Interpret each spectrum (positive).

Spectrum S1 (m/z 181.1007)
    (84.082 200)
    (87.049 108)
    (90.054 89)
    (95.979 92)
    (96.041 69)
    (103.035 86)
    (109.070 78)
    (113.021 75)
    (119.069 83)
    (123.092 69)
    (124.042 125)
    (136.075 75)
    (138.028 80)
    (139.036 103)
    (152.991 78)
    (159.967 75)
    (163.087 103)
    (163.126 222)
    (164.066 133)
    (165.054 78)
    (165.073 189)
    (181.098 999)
No annotation. Retention time: 0.5 min.

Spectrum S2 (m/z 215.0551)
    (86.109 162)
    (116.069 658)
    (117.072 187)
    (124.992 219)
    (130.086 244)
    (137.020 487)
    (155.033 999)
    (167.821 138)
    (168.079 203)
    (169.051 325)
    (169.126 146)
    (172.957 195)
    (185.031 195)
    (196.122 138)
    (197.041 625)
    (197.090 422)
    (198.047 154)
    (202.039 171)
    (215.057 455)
Best ion formula, uncertain: C9H11O6+. This spectrum alone may not be enough to confirm it. Much of the strong signal is not assigned to this ion. Retention time: 0.8 min.

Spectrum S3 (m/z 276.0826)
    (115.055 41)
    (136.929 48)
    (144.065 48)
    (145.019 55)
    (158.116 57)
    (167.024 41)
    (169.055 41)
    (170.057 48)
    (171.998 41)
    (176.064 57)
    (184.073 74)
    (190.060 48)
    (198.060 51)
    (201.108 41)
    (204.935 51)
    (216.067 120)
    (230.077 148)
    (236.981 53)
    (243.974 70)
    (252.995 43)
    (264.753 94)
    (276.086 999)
Mass differences fit CH2O2 to 230.077. Fragments with one fitting formula: 115.055 C9H7+. Retention time: 0.8 min.

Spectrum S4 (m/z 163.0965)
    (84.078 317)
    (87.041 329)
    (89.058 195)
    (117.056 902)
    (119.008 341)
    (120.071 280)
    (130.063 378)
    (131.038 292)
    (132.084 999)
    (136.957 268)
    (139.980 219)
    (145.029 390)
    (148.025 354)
Best ion formula, uncertain: C7H15O4+. May be an in-source fragment. Retention time: 0.9 min.

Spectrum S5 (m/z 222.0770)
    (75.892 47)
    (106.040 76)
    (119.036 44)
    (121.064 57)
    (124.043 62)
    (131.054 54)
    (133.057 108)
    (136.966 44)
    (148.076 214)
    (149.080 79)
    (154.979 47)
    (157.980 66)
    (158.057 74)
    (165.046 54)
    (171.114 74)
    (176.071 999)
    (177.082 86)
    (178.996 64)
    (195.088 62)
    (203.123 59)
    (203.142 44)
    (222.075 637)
Mass differences fit CH2O2 to 176.071, C2H2O3 to 148.076. Ranked ion formulas (unconfirmed): C11H12NO4+ (score 0.18, explains 24%). Retention time: 2.2 min.

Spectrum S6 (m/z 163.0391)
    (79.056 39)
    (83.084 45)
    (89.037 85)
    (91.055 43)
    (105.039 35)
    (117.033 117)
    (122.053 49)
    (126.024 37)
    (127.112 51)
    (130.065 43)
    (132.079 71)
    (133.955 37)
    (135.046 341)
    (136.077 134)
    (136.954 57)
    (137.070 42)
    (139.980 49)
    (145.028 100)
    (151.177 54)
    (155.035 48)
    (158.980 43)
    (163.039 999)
Ion C9H7O3+, likely [M+H]+ of C9H6O3; structure open. Retention time: 2.3 min.

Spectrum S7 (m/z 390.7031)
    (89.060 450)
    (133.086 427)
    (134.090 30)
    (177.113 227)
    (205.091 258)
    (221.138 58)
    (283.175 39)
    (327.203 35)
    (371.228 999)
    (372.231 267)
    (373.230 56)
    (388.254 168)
Fragments with one fitting formula: 89.060 C4H9O2+. Retention time: 2.5 min.

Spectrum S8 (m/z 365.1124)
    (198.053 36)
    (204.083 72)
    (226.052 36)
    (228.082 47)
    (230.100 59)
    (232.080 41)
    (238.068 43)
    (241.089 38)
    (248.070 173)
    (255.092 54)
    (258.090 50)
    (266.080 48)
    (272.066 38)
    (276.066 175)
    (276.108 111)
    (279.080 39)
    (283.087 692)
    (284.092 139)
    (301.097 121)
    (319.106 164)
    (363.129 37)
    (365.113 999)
Mass differences fit CH2O2 + H2O to 301.097. Ranked ion formulas (unconfirmed): C12H21N4O7S+ (score 0.17, explains 79%). Retention time: 3.0 min.

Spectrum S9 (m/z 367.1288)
    (130.065 32)
    (135.046 57)
    (145.026 72)
    (159.090 51)
    (163.039 999) [C9H7O3+ caffeoyl acylium]
    (164.041 123)
    (188.070 125) [C11H10NO2+ (piece *C(Cc1c[nH]c2ccccc12)C(=O)O)]
    (205.095 228)
[M+H]+ of C20H18N2O5, probably N-Caffeoyltryptophan, O=C(C=Cc1ccc(O)c(O)c1)NC(Cc1c[nH]c2ccccc12)C(=O)O. Retention time: 3.5 min.
Possible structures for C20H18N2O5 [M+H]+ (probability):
- 0.75 N-Caffeoyltryptophan, O=C(C=Cc1ccc(O)c(O)c1)NC(Cc1c[nH]c2ccccc12)C(=O)O
- 0.03 NC(Cc1c[nH]c2ccccc12)C(=O)OC(=O)C=Cc1ccc(O)c(O)c1
- 0.22 other

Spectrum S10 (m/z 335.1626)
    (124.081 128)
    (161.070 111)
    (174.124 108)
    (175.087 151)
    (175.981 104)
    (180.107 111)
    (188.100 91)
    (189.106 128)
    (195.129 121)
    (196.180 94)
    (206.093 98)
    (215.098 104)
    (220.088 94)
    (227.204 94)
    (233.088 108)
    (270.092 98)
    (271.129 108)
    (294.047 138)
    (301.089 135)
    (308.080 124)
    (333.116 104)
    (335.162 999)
Best ion formula, uncertain: C20H24NaO3+. This ion alone may not settle the call. Much of the strong signal is not assigned to this ion. Retention time: 4.1 min.

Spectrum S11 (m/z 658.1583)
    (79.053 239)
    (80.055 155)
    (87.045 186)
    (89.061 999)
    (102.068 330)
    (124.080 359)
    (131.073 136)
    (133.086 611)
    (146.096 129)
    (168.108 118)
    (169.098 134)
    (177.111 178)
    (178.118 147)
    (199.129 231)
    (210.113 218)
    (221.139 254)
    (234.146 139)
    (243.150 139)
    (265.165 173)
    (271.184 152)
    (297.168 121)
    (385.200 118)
Fragments with one fitting formula: 169.098 C8H13N2O2+, 146.096 C10H12N+, 87.045 C4H7O2+. Retention time: 4.2 min.

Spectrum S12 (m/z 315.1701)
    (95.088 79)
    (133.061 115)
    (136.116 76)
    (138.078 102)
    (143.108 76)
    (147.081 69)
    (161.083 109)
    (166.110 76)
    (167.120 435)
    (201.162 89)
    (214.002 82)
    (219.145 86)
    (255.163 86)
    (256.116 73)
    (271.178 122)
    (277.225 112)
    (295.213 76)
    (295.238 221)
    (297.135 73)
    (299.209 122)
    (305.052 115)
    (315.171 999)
No confident match or formula. Retention time: 4.6 min.

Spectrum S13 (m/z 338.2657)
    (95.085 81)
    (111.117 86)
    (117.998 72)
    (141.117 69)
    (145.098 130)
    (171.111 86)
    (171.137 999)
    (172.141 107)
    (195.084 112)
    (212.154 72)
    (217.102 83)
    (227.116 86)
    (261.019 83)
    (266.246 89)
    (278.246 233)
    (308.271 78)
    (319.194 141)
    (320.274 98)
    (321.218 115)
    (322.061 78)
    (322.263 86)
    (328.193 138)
Fragments with one fitting formula: 111.117 C8H15+. Retention time: 4.8 min.

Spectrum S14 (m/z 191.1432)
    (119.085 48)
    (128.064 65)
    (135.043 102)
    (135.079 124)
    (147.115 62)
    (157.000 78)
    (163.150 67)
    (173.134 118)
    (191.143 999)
Best ion formula, uncertain: C13H19O+. Retention time: 5.1 min.

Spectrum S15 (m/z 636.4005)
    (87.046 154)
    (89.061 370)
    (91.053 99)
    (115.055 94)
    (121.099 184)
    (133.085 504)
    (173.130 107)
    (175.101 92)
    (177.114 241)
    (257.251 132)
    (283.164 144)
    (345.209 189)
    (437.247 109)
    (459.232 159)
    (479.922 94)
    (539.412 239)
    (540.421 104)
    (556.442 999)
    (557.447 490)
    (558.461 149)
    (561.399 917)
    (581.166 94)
Fragments with one fitting formula: 115.055 C9H7+. Retention time: 5.6 min.

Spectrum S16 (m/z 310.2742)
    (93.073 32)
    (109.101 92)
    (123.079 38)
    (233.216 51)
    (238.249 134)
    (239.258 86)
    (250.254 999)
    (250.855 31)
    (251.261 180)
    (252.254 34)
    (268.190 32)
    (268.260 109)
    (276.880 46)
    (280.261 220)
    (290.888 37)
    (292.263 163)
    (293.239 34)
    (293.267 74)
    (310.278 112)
Best ion formula, uncertain: C19H36NO2+. A better scan would help confirm this. Retention time: 6.0 min.

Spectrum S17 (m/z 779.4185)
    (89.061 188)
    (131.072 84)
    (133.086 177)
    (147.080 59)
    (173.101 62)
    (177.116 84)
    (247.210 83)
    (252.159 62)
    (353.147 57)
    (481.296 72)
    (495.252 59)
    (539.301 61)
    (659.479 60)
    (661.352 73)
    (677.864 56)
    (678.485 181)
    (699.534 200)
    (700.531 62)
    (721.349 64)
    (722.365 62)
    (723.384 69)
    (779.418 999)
Unassigned. Retention time: 6.1 min.

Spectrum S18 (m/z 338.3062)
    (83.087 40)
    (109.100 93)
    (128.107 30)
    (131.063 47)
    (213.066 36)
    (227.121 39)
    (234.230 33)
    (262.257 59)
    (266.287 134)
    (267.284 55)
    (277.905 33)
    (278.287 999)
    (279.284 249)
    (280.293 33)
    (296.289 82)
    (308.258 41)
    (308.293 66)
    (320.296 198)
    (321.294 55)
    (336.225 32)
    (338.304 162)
Best ion formula, uncertain: C21H40NO2+. A better scan would help confirm this. Much of the strong signal is not assigned to this ion. Retention time: 6.7 min.

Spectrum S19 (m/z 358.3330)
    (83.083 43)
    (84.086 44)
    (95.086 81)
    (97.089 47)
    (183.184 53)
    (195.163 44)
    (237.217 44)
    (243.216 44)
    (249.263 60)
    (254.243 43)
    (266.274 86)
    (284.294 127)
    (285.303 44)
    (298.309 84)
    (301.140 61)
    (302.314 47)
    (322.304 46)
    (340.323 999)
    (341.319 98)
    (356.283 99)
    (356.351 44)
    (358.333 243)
Mass differences fit H2O to 340.323. Ranked ion formulas (unconfirmed): C21H44NO3+ (score 0.70, explains 30%). Top candidate: [M+H]+ of C21H43NO3. Under C21H44NO3+: assigned ions: 340.323 C21H42NO2+, 95.086 C7H11+. Retention time: 6.8 min.

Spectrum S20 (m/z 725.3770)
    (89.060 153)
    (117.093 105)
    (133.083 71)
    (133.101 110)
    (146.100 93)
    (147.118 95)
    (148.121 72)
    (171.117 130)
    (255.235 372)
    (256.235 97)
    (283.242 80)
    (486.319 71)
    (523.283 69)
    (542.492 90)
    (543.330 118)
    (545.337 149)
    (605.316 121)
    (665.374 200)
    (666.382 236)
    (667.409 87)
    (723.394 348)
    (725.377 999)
Fragments with one fitting formula: 171.117 C13H15+, 147.118 C11H15+, 89.060 C4H9O2+. Retention time: 6.8 min.

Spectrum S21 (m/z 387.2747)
    (81.072 144)
    (83.085 256)
    (86.033 118)
    (95.085 452) [C7H11+]
    (97.033 138)
    (97.100 475) [C7H13+]
    (99.043 131)
    (109.028 131) [C6H5O2+]
    (109.102 334) [C8H13+]
    (111.118 187) [C8H15+]
    (127.039 560) [C6H7O3+]
    (137.131 200)
    (145.051 170)
    (151.148 206) [C11H19+]
    (207.211 396) [C15H27+]
    (225.219 370)
    (341.198 124)
    (369.264 999) [C21H37O5+ (loss of H2O)]
    (370.270 288)
    (385.291 321)
    (385.350 239)
    (387.273 779) [precursor]
Best ion formula, uncertain: C21H39O6+. Retention time: 8.8 min.

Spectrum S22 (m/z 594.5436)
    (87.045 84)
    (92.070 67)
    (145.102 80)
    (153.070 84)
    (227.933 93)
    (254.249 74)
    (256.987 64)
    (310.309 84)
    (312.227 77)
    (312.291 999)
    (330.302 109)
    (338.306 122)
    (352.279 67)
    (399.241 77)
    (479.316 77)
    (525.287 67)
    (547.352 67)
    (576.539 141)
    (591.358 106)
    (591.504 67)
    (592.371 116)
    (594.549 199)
Fragments with one fitting formula: 145.102 C11H13+, 87.045 C4H7O2+. Ranked ion formulas (unconfirmed): C37H72NO4+ (score 0.24, explains 43%). Retention time: 10.4 min.

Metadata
Organism: Homo sapiens
Mass spectrometer: maXis
Study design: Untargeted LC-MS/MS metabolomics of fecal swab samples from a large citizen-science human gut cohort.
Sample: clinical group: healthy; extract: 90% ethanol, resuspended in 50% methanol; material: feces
Dataset: AmericanGut3K dataset
MassIVE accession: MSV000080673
